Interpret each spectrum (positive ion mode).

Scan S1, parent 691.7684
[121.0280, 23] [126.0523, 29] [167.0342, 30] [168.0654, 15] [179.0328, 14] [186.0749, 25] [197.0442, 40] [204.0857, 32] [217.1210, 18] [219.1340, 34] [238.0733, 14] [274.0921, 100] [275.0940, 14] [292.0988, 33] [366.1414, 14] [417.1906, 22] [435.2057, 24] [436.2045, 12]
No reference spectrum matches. No confident formula. Fragments with one fitting formula: 168.0654 C8H10NO3+. RT 49 s.

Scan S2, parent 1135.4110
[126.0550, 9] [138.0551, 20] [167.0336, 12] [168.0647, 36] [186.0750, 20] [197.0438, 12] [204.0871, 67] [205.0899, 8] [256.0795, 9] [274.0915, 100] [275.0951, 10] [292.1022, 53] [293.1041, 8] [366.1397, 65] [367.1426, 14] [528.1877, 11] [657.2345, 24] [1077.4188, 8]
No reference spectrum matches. No confident formula. Fragments with one fitting formula: 138.0551 C7H8NO2+, 126.0550 C6H8NO2+. RT 52 s.

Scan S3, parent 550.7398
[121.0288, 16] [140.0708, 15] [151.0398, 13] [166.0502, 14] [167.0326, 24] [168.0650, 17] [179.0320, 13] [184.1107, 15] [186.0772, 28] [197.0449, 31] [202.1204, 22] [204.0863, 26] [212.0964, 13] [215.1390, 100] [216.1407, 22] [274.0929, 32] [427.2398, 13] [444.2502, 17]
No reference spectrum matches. No confident formula. Fragments with one fitting formula: 140.0708 C7H10NO2+. RT 54 s.

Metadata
Sample origin: Mus musculus
MS platform: impact
Material: feces
Genotype: ApoE knockout
Project: ApoE-Knockout Mice Hypoxia Antibiotics
MassIVE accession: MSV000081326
